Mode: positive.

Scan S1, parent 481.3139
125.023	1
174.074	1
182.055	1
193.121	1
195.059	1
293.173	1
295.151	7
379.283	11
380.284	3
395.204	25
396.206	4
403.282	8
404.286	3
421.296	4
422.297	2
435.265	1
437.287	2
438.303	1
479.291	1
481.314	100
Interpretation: Ion formula probably C25H46NaO7+. Retention time: 373 s.
Peak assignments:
  481.314: C25H46NaO7+ precursor
  421.296: C25H41O5+
  403.282: C23H40NaO4+
  395.204: C19H32NaO7+
  379.283: C21H40NaO4+

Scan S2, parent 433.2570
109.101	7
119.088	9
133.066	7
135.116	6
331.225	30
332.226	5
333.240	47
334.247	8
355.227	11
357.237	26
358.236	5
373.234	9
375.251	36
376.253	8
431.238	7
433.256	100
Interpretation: Ion C23H38NaO6+, likely [M+Na]+ of C23H38O6; structure open. This scan alone may not settle the call. Retention time: 374 s.
Peak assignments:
  433.256: C23H38NaO6+ precursor
  375.251: C21H36NaO4+
  355.227: C23H31O3+
  333.240: C19H34NaO3+
  331.225: C19H32NaO3+
  135.116: C10H15+
  133.066: C9H9O+
  109.101: C8H13+

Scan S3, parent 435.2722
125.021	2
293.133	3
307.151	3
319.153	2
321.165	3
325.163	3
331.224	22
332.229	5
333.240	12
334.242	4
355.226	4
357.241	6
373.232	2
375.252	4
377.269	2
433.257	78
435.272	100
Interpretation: Ion C23H40NaO6+, likely [M+Na]+ of C23H40O6; structure open. Retention time: 385 s.

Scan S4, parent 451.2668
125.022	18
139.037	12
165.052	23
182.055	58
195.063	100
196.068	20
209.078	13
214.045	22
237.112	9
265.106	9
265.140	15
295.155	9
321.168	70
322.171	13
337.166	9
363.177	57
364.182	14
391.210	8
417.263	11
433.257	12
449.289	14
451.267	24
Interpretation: Ion C23H40NaO7+, likely [M+Na]+ of C23H40O7; structure open. Retention time: 401 s.
Peak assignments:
  451.267: C23H40NaO7+ precursor
  433.257: C23H38NaO6+
  391.210: C20H32NaO6+
  321.168: C16H26NaO5+
  295.155: C16H23O5+
  265.106: C12H18NaO5+
  237.112: C13H17O4+
  209.078: C9H14NaO4+
  195.063: C8H12NaO4+
  165.052: C7H10NaO3+
  139.037: C5H8NaO3+
  125.022: C4H6NaO3+

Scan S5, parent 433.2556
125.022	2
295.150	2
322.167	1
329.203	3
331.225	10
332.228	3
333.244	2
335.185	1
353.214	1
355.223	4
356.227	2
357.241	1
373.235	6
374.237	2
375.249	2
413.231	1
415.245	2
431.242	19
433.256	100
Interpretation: The ion is C23H38NaO6+. This scan alone may not settle the call. Retention time: 403 s.

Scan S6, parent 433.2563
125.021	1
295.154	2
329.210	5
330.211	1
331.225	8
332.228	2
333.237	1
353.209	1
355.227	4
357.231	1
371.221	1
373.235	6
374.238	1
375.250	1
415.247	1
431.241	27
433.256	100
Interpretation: The ion is C23H38NaO6+. This scan alone may not settle the call. Retention time: 404 s.

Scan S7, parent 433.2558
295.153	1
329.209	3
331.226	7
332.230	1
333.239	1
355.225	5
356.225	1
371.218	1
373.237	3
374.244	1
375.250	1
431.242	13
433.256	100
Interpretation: The ion is C23H38NaO6+. This scan alone may not settle the call. Retention time: 406 s.
Peak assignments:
  433.256: C23H38NaO6+ precursor
  373.237: C23H33O4+
  355.225: C21H32NaO3+
  331.226: C19H32NaO3+
  329.209: C19H30NaO3+

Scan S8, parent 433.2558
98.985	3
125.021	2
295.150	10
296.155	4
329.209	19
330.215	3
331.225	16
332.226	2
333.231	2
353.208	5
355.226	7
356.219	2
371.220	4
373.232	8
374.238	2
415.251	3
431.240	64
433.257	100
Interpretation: The ion is C23H38NaO6+. This scan alone may not settle the call. Retention time: 409 s.

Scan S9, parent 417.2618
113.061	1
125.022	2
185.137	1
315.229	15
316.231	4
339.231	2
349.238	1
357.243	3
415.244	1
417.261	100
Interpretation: The ion is C23H38NaO5+. This scan alone may not settle the call. Retention time: 418 s.
Peak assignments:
  417.261: C23H38NaO5+ precursor
  357.243: C23H33O3+
  315.229: C19H32NaO2+

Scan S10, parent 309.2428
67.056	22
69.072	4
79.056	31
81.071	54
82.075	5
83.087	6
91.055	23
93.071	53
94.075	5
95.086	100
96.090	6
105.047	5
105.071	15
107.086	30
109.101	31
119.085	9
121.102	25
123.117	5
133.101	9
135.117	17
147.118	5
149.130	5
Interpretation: The ion is C19H33O3+. This scan alone may not settle the call. Retention time: 419 s.
Peak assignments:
  135.117: C10H15+
  133.101: C10H13+
  123.117: C9H15+
  121.102: C9H13+
  119.085: C9H11+
  109.101: C8H13+
  107.086: C8H11+
  95.086: C7H11+
  93.071: C7H9+
  91.055: C7H7+

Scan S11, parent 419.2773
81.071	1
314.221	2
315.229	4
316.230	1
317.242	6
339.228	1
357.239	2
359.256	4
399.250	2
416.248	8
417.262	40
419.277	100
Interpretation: Ion formula probably C23H40NaO5+. Retention time: 425 s.

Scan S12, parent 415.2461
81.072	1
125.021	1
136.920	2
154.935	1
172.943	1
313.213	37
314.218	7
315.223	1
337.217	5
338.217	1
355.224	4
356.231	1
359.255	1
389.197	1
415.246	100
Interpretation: Ion C23H36NaO5+, likely [M+Na]+ of C23H36O5; structure open. This scan alone may not settle the call. Retention time: 427 s.
Peak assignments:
  415.246: C23H36NaO5+ precursor
  337.217: C23H29O2+
  313.213: C19H30NaO2+

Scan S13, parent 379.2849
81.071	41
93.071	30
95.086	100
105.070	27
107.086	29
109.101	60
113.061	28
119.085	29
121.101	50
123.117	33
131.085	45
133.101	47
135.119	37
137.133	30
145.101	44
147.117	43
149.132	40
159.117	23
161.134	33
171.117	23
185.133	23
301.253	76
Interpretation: Ion C23H39O4+, likely [M+H]+ of C23H38O4; structure open. Retention time: 429 s.
Structure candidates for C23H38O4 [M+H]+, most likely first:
  Persenone A, CCCCCC=CCC=CCCCCCC=CC(=O)CC(O)COC(C)=O (0.18)
  none of these (0.82)
Peak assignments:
  301.253: C21H33O+
  185.133: C14H17+
  171.117: C13H15+
  159.117: C12H15+
  149.132: C11H17+
  147.117: C11H15+
  145.101: C11H13+
  137.133: C10H17+
  133.101: C10H13+
  131.085: C10H11+
  123.117: C9H15+
  121.101: C9H13+
  119.085: C9H11+
  113.061: C6H9O2+
  109.101: C8H13+
  107.086: C8H11+
  105.070: C8H9+
  95.086: C7H11+
  81.071: C6H9+

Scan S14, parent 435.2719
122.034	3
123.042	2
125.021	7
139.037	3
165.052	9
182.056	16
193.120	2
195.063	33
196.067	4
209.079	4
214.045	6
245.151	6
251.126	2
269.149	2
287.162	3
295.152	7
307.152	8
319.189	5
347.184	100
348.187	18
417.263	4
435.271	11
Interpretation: Ion C23H40NaO6+, likely [M+Na]+ of C23H40O6; structure open. Retention time: 439 s.
Peak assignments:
  435.271: C23H40NaO6+ precursor
  417.263: C23H38NaO5+
  347.184: C18H28NaO5+
  319.189: C17H28NaO4+
  307.152: C15H24NaO5+
  295.152: C14H24NaO5+
  245.151: C14H22NaO2+
  195.063: C8H12NaO4+
  165.052: C7H10NaO3+
  125.021: C4H6NaO3+

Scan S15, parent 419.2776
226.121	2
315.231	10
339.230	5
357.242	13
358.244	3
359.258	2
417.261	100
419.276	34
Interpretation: The ion is C23H40NaO5+. This scan alone may not settle the call. Retention time: 439 s.

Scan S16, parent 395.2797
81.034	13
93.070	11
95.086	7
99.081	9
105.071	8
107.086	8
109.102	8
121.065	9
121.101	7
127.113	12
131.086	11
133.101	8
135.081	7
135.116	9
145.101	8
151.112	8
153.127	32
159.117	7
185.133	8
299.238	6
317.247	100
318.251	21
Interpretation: Ion C23H39O5+, likely [M+H]+ of C23H38O5; structure open. Retention time: 440 s.
Peak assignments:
  317.247: C21H33O2+
  299.238: C21H31O+
  185.133: C14H17+
  159.117: C12H15+
  153.127: C10H17O+
  151.112: C10H15O+
  145.101: C11H13+
  135.116: C10H15+
  135.081: C9H11O+
  133.101: C10H13+
  131.086: C10H11+
  127.113: C8H15O+
  121.101: C9H13+
  121.065: C8H9O+
  109.102: C8H13+
  107.086: C8H11+
  105.071: C8H9+
  99.081: C6H11O+
  95.086: C7H11+
  93.070: C7H9+
  81.034: C5H5O+

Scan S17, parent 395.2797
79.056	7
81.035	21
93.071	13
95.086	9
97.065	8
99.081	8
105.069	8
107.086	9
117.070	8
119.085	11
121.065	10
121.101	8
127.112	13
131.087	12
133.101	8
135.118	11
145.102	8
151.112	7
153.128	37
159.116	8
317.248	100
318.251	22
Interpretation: Ion C23H39O5+, likely [M+H]+ of C23H38O5; structure open. Retention time: 442 s.
Peak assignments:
  317.248: C21H33O2+
  153.128: C10H17O+
  151.112: C10H15O+
  145.102: C11H13+
  135.118: C10H15+
  133.101: C10H13+
  127.112: C8H15O+
  121.101: C9H13+
  121.065: C8H9O+
  119.085: C9H11+
  117.070: C9H9+
  107.086: C8H11+
  105.069: C8H9+
  99.081: C6H11O+
  97.065: C6H9O+
  95.086: C7H11+
  93.071: C7H9+

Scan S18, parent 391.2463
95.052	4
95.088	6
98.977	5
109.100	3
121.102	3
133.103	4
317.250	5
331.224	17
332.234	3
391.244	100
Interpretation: Ion formula probably C21H36NaO5+. Retention time: 453 s.

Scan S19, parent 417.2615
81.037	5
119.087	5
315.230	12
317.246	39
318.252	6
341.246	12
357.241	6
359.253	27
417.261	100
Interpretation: Ion formula probably C23H38NaO5+. Retention time: 459 s.
Structure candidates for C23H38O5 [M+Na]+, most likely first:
  COC(=O)CC(C)CCC1C(COC(C)=O)=CCC2C(C)(C)C(O)CCC12C (0.11)
  Norhyocholic acid, CC(CC(=O)O)C1CCC2C3C(O)C(O)C4CC(O)CCC4(C)C3CCC12C (0.07)
  COC(=O)CC(C)CCC1C2(C)CCC(OC(C)=O)C(C)(C)C2CC2OC21C (0.04)
  none of these (0.78)
Peak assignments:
  417.261: C23H38NaO5+ precursor
  357.241: C21H34NaO3+
  341.246: C21H34NaO2+
  317.246: C19H34NaO2+
  315.230: C19H32NaO2+
  119.087: C9H11+

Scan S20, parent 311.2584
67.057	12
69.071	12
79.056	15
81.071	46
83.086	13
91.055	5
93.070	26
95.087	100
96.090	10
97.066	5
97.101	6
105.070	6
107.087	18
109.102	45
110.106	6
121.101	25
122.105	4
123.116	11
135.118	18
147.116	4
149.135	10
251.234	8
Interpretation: The ion is C19H35O3+. Another ion of the same compound would help confirm this. Retention time: 463 s.

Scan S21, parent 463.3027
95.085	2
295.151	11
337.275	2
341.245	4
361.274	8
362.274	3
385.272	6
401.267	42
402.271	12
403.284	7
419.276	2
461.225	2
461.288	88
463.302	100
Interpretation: Ion formula probably C25H44NaO6+. Another ion of the same compound would help confirm this. Retention time: 468 s.

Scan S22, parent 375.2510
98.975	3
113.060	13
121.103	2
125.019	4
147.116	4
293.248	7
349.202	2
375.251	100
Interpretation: Ion formula probably C21H36NaO4+. This scan alone may not settle the call. Retention time: 497 s.
Peak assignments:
  375.251: C21H36NaO4+ precursor
  293.248: C19H33O2+
  113.060: C6H9O2+

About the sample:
Source given for the study: food metagenome
MS platform: maXis
Study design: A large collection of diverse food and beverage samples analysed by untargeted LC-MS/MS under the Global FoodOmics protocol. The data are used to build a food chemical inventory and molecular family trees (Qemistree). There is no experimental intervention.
Sample: method: dilution 1x; material: organic avocado from mexico, peel of avocado, from whole foods la jolla
Dataset: GFOP - subsets - Qemistree
Repository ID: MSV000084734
